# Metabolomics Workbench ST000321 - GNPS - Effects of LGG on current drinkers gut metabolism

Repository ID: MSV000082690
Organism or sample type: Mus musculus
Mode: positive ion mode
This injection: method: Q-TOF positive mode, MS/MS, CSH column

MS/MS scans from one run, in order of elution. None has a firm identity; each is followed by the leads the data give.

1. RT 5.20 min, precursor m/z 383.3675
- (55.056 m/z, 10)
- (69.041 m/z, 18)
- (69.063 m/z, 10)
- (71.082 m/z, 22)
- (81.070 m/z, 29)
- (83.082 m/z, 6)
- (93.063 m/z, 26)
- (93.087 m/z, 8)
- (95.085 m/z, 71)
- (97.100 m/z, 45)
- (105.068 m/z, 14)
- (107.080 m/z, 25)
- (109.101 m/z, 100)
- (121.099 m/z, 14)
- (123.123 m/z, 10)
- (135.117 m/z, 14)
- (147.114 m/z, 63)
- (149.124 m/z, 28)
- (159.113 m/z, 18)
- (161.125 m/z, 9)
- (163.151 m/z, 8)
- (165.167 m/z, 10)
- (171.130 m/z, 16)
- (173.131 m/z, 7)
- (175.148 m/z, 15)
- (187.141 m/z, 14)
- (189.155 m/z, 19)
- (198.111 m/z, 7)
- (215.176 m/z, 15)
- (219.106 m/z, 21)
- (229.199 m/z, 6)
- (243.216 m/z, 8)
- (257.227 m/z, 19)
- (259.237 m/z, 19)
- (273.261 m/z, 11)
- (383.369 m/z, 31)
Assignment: Best ion formula, uncertain: C28H47+. Much of the strong signal is not assigned to this ion.

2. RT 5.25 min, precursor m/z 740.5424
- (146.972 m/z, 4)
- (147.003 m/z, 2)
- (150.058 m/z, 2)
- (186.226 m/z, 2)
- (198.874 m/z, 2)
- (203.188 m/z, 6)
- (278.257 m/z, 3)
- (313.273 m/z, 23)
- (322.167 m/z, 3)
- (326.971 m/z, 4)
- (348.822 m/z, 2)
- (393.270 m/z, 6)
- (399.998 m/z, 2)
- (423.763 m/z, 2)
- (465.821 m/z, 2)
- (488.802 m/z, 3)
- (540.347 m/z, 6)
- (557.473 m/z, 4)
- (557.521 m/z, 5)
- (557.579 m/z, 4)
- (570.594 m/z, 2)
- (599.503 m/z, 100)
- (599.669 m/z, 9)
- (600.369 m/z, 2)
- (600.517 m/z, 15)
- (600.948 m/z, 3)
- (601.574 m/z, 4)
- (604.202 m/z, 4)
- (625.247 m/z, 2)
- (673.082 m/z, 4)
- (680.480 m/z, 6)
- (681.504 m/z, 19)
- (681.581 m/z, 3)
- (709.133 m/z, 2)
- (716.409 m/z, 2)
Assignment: No formula scored well. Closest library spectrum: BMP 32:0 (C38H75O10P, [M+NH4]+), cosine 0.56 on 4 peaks; too weak to name it.

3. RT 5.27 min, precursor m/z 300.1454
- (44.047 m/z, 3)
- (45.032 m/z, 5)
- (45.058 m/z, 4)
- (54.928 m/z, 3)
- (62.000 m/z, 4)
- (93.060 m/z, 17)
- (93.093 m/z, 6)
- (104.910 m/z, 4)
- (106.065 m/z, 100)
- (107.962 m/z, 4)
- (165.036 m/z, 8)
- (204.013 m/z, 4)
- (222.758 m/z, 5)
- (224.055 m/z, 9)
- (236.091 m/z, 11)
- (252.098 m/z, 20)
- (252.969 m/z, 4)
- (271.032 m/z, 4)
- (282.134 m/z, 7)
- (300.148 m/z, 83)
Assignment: Small ions: 106.065 C7H8N+. Tentative formulas, best first: C14H22NO6+ 0.42. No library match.

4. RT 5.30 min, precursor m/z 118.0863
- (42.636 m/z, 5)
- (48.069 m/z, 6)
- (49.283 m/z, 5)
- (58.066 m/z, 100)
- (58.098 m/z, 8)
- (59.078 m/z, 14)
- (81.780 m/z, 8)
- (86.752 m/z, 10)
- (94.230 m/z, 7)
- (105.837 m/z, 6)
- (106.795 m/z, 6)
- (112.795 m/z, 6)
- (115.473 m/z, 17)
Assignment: Composition C5H12NO2+; not identified further.

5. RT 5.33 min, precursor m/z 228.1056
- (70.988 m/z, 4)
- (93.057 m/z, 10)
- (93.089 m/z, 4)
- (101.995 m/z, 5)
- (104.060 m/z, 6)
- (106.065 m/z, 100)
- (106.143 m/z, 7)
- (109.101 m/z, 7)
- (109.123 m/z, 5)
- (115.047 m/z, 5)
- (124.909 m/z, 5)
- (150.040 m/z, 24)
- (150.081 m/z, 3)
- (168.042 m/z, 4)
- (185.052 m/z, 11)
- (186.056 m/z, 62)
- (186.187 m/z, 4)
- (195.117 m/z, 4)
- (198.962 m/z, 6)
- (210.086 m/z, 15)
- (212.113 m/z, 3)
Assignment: Best ion formula, uncertain: C11H18NO2S+. The call may need more than this one scan.

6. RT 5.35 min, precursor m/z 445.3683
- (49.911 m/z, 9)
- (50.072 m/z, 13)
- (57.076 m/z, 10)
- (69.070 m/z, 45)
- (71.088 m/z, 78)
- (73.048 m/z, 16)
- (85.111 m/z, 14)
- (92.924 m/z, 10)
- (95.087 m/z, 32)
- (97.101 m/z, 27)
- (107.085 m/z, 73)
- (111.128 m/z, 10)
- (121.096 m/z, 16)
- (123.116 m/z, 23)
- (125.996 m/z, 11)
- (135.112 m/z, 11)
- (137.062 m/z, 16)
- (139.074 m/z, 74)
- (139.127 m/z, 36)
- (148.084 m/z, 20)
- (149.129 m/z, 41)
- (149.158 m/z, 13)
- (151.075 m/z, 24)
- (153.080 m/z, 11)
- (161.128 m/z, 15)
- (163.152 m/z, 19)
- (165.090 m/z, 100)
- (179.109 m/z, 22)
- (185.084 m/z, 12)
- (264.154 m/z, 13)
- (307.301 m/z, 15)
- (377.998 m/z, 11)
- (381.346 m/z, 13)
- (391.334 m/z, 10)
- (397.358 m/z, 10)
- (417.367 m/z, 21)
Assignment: Composition C29H49O3+; not identified further. Much of the strong signal is not assigned to this ion.

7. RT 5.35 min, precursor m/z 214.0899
- (89.057 m/z, 10)
- (93.059 m/z, 45)
- (93.090 m/z, 10)
- (96.071 m/z, 8)
- (100.953 m/z, 5)
- (106.064 m/z, 100) "C7H8N+"
- (106.113 m/z, 5)
- (121.096 m/z, 4)
- (134.093 m/z, 23)
- (134.118 m/z, 10)
- (150.039 m/z, 15)
- (178.068 m/z, 7) "C10H12NS+ (2 H2O lost)"
- (196.120 m/z, 4)
Assignment: Best ion formula, uncertain: C10H16NO2S+. The call may need more than this one scan. Estimated probability 0.82.

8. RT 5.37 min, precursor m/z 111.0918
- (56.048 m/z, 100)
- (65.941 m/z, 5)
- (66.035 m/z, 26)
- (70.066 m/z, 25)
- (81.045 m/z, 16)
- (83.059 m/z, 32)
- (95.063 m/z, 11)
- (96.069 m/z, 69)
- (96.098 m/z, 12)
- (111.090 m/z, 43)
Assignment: Composition C6H11N2+; not identified further. A better scan would help confirm this.

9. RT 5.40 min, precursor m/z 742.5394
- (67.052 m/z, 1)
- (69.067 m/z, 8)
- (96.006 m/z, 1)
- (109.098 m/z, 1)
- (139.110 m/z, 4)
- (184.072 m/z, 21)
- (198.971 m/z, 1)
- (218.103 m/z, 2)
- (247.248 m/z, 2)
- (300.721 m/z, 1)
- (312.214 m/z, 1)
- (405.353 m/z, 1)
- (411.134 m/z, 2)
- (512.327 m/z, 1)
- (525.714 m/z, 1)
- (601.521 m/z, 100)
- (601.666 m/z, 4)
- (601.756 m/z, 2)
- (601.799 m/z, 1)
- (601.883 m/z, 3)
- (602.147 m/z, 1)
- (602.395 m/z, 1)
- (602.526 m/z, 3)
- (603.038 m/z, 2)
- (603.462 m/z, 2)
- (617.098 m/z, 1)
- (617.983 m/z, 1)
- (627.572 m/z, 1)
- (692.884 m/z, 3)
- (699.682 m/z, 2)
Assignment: Best ion formula, uncertain: C41H77NO8P+. A better scan would help confirm this.

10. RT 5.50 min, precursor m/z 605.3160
- (57.069 m/z, 8) "C4H9+"
- (88.013 m/z, 4)
- (147.110 m/z, 5)
- (148.939 m/z, 5)
- (159.077 m/z, 7)
- (180.162 m/z, 8)
- (187.102 m/z, 6)
- (187.152 m/z, 11)
- (197.134 m/z, 10)
- (213.167 m/z, 4)
- (215.075 m/z, 10)
- (223.051 m/z, 17) "C11H12O3P+"
- (241.064 m/z, 5)
- (243.179 m/z, 11)
- (259.710 m/z, 4)
- (267.120 m/z, 3)
- (271.198 m/z, 21)
- (279.112 m/z, 100) "C8H25O6P2+"
- (279.201 m/z, 7)
- (280.333 m/z, 3)
- (281.132 m/z, 4) "C22H17+"
- (297.131 m/z, 7)
- (305.018 m/z, 4)
- (323.176 m/z, 5) "C18H28O3P+"
- (335.171 m/z, 24)
- (343.047 m/z, 6) "C14H17O6P2+"
- (343.087 m/z, 4)
- (361.076 m/z, 5)
- (375.234 m/z, 3)
- (378.248 m/z, 6)
- (437.121 m/z, 3)
- (446.902 m/z, 5)
- (476.788 m/z, 5)
- (493.188 m/z, 4)
- (549.947 m/z, 6)
- (605.315 m/z, 31) "C33H51O6P2+ precursor"
Assignment: [M+H]+ of C33H50O6P2; best candidate, uncertain: Bis (2,4-di-tert-butylphenyl) pentaerythritol diphosphite, CC(C)(C)c1ccc(OP2OCC3(CO2)COP(Oc2ccc(C(C)(C)C)cc2C(C)(C)C)OC3)c(C(C)(C)C)c1. Likely class: Benzene and substituted derivatives. Estimated probability 0.51.
Structure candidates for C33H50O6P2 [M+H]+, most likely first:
  Bis (2,4-di-tert-butylphenyl) pentaerythritol diphosphite, CC(C)(C)c1ccc(OP2OCC3(CO2)COP(Oc2ccc(C(C)(C)C)cc2C(C)(C)C)OC3)c(C(C)(C)C)c1 0.51
  CC(C)(C)c1ccc(OP2COC3(CO2)COP(Oc2ccc(C(C)(C)C)cc2C(C)(C)C)OC3)c(C(C)(C)C)c1 0.07
  CC(C)(C)c1ccc(C(C)(C)C)c(OP2OCC3(CO2)COP(Oc2cc(C(C)(C)C)ccc2C(C)(C)C)OC3)c1 0.04
  CC(C)(C)c1cccc(C(C)(C)C)c1OP1OCC2(CO1)COP(Oc1c(C(C)(C)C)cccc1C(C)(C)C)OC2 0.03
  something else 0.35

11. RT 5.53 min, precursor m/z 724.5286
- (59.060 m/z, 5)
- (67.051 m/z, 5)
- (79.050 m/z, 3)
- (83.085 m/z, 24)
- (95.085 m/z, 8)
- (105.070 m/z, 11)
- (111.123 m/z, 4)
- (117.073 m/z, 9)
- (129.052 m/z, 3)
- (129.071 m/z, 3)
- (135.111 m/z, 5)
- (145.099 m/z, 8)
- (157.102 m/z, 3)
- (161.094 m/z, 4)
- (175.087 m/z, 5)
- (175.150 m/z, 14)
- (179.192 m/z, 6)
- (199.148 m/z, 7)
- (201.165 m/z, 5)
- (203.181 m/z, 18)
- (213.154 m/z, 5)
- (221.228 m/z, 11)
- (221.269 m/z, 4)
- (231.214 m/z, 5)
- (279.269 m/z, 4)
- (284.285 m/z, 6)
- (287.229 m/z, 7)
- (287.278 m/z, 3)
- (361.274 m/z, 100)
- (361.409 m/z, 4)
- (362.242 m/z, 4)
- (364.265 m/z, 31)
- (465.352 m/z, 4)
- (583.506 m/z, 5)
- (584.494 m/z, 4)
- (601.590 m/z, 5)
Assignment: Composition C41H75NO7P+; not identified further.

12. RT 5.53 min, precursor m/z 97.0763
- (42.035 m/z, 13)
- (56.049 m/z, 100) "C3H6N+ (C2H3N lost)"
- (79.056 m/z, 7)
Assignment: Best ion formula, uncertain: C5H9N2+. Estimated probability 0.88.

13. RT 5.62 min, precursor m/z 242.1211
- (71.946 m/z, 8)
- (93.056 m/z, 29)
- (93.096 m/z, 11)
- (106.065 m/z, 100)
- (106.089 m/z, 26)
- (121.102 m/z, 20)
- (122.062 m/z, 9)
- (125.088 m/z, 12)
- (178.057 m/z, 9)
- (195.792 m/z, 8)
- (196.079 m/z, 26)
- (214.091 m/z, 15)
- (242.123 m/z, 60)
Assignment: Neutral losses: C2H6O to 196.079. Small ions: 106.065 C7H8N+. Tentative formulas, best first: C12H20NO2S+ 0.20. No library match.

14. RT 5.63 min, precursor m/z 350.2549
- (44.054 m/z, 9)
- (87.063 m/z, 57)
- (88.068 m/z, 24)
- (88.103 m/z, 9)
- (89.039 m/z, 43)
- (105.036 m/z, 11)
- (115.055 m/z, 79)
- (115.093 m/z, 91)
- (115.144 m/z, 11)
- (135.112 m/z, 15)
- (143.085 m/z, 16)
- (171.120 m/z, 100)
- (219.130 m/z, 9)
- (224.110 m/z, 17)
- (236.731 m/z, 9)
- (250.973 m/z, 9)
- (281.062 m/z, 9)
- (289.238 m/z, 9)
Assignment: Small ions: 143.085 C11H11+, 135.112 C5H15N2O2+. No formula scored well. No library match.

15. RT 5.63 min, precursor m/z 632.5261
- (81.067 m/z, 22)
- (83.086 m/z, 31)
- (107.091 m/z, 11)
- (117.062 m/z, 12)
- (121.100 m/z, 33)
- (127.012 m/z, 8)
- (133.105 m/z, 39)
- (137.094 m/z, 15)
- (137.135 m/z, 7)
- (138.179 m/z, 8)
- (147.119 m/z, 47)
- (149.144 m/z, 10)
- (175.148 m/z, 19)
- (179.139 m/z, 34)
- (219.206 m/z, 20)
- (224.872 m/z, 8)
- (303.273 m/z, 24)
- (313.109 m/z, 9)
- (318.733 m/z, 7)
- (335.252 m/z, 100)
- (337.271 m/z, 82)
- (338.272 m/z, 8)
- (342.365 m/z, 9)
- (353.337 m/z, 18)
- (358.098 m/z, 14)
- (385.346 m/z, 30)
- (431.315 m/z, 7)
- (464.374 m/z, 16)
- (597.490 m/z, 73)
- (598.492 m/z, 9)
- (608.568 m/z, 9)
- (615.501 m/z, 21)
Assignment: Composition C39H70NO5+; not identified further. Much of the strong signal is not assigned to this ion.

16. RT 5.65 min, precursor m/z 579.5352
- (43.055 m/z, 13) "C3H7+"
- (55.054 m/z, 5) "C4H7+"
- (55.069 m/z, 2)
- (57.070 m/z, 25) "C4H9+"
- (67.055 m/z, 9) "C5H7+"
- (69.070 m/z, 7) "C5H9+"
- (70.070 m/z, 2)
- (71.086 m/z, 26) "C5H11+"
- (80.947 m/z, 1)
- (81.070 m/z, 15) "C6H9+"
- (83.086 m/z, 16) "C6H11+"
- (85.101 m/z, 24) "C6H13+"
- (95.085 m/z, 18) "C7H11+"
- (97.102 m/z, 13)
- (99.119 m/z, 2)
- (99.905 m/z, 1)
- (107.087 m/z, 2)
- (109.102 m/z, 11) "C8H13+"
- (111.115 m/z, 5)
- (113.132 m/z, 2) "C8H17+"
- (123.115 m/z, 13) "C9H15+"
- (137.133 m/z, 6) "C10H17+"
- (139.148 m/z, 1) "C10H19+"
- (151.150 m/z, 2)
- (165.165 m/z, 1)
- (183.212 m/z, 1)
- (186.167 m/z, 2)
- (235.235 m/z, 4)
- (253.251 m/z, 11) "C17H33O+"
- (254.113 m/z, 1)
- (262.794 m/z, 1)
- (309.280 m/z, 1)
- (311.281 m/z, 1)
- (391.409 m/z, 1)
- (484.706 m/z, 1)
- (579.534 m/z, 100) "C37H71O4+ precursor"
Assignment: Likely formula C37H72O5 ([M+H-H2O]+, ion C37H71O4+). Likely class: Glycerolipids. Estimated probability 0.84.
